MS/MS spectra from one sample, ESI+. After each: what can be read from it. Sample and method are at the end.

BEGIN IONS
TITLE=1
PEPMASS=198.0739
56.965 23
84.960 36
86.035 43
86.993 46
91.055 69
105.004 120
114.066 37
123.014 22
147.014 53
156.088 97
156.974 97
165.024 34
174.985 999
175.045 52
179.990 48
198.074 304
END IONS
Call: Best ion formula, uncertain: C7H13NNaO4+. Another ion of the same compound would help confirm this. Much of the strong signal is not assigned to this ion. Retention time: 0.6 min.

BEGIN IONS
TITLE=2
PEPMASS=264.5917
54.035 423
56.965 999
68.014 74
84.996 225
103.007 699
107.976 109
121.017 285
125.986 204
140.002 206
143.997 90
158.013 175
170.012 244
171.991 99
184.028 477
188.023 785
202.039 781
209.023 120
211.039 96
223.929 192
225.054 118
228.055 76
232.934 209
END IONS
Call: Small ions: 54.035 C3H4N+. Retention time: 5.4 min.

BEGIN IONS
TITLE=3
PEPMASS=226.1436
55.055 229 C4H7+ loss of C8H13NO3
56.965 24
57.071 20
73.065 999 C4H9O+ loss of C8H11NO2
80.014 124 C4H2NO+ loss of C8H18O2
84.960 82
91.055 26
98.024 281 C4H4NO2+ loss of C8H16O
101.096 339 C6H13O+ loss of C6H7NO2
126.055 28
152.070 20
184.941 124
184.969 27
191.942 21
193.946 407
202.952 118
END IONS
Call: Best ion formula, uncertain: C12H20NO3+. Retention time: 5.7 min.

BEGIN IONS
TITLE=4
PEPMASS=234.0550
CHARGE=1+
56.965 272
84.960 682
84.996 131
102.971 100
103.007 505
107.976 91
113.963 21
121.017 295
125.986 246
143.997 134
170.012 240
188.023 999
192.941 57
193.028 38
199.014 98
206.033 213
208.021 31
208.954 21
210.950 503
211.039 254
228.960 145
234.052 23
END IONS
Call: Reads as calcium adduct ion (CaC9H12N3O2+). Retention time: 4.8 min.

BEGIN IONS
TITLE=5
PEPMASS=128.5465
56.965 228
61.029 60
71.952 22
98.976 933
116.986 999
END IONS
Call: Likely inorganic or metal-containing ion. Retention time: 0.7 min.

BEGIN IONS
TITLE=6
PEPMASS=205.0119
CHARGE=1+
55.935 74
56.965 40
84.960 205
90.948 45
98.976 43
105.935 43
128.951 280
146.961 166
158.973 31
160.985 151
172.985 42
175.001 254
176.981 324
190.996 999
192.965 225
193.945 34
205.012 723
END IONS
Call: Likely inorganic or metal-containing ion. Retention time: 0.3 min.

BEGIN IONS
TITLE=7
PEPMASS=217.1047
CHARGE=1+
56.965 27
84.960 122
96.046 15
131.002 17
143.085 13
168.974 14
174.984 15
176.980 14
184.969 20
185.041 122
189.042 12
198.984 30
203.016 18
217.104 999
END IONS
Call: Likely inorganic or metal-containing ion. A better scan would help confirm this. Retention time: 0.3 min.

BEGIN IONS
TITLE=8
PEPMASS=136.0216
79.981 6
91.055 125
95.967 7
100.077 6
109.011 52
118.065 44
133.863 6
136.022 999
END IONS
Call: Best ion formula, uncertain: C7H6NS+. Retention time: 3.6 min.

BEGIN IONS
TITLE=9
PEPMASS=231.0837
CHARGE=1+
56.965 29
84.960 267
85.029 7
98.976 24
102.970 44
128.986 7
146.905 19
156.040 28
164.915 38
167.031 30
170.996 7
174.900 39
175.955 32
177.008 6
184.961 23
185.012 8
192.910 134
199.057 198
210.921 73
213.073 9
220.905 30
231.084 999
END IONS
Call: Likely inorganic or metal-containing ion. Retention time: 0.3 min.

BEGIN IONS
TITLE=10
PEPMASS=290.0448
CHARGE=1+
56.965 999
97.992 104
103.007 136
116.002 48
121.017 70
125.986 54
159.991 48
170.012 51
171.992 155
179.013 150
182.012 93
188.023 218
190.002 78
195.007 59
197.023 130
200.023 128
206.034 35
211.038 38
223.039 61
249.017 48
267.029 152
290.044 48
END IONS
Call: Reads as calcium adduct ion (CaC11H12N3O4+). Retention time: 4.7 min.

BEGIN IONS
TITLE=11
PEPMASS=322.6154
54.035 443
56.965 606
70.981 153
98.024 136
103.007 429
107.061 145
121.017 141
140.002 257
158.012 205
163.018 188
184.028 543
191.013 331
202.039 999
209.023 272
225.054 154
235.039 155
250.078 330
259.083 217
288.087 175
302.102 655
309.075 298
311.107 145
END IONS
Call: Small ions: 107.061 C6H7N2+, 98.024 C4H4NO2+, 54.035 C3H4N+. Retention time: 4.7 min.

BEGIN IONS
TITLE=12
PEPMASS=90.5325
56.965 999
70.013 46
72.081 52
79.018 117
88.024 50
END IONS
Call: No confident match or formula. Retention time: 3.1 min.

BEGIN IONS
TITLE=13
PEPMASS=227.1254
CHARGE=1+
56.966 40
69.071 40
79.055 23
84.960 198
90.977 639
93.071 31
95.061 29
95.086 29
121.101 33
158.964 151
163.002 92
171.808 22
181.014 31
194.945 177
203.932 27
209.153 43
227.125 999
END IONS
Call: Best ion formula, uncertain: C10H20NaO4+. This spectrum alone may not be enough to confirm it. Much of the strong signal is not assigned to this ion. Retention time: 4.3 min.

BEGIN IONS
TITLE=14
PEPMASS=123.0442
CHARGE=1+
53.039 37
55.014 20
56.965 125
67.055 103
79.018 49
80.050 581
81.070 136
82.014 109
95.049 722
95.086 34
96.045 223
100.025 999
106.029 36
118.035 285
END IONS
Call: Ion C7H7O2+, likely [M+H]+ of C7H6O2; structure open. Retention time: 1.5 min.

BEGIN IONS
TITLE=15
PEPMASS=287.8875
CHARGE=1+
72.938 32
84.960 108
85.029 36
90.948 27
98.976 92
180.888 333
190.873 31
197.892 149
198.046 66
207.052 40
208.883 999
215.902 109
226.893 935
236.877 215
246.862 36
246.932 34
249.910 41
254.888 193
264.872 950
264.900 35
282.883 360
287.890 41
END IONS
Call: Likely inorganic or metal-containing ion. Retention time: 0.2 min.

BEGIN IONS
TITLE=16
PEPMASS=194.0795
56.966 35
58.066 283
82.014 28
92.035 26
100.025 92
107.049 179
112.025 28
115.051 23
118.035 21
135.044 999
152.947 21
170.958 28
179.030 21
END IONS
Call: Small ions: 107.049 C7H7O+, 58.066 C3H8N+. Retention time: 4.7 min.

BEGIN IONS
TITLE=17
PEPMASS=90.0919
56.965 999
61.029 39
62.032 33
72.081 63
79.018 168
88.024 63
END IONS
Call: Best ion formula, uncertain: C4H12NO+. Another ion of the same compound would help confirm this. Much of the strong signal is not assigned to this ion. Retention time: 2.6 min.

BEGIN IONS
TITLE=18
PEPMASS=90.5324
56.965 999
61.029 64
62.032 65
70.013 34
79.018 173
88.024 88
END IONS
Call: Unassigned. Retention time: 1.6 min.

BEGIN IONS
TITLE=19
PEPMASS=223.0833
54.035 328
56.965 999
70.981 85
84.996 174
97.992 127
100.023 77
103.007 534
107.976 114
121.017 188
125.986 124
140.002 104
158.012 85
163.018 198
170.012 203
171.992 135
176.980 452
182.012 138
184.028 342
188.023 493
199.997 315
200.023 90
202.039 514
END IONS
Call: Small ions: 54.035 C3H4N+. Retention time: 4.7 min.

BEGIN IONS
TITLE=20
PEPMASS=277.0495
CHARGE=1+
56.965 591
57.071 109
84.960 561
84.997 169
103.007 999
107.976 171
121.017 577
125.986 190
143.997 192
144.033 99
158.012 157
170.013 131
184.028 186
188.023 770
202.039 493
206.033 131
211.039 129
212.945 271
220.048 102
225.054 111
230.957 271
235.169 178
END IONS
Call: Reads as calcium adduct ion (CaC11H13N2O4+). Retention time: 4.8 min.

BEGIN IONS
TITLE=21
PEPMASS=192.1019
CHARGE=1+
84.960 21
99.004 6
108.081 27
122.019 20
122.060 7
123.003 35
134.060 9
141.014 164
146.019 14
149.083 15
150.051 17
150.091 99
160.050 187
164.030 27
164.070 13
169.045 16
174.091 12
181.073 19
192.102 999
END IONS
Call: Composition C11H14NO2+; not identified further. Retention time: 0.6 min.

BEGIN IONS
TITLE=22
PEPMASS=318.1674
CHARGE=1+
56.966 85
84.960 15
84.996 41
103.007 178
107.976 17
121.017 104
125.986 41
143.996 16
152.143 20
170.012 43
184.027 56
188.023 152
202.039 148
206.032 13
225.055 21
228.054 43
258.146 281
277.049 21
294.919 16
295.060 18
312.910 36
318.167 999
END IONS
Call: Reads as calcium adduct ion (CaC10H29N3O4Na+). Retention time: 4.8 min.

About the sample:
Mass spectrometer: Q Exactive Plus
Study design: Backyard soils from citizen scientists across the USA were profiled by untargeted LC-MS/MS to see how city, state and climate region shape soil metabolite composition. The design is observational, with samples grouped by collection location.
State: MO
Material: backyard soil
Extract: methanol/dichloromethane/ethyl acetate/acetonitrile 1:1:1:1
Setting: city: Blue Springs
Method: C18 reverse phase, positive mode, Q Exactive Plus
Dataset: Universtiy of Oklahoma USA soils 2019
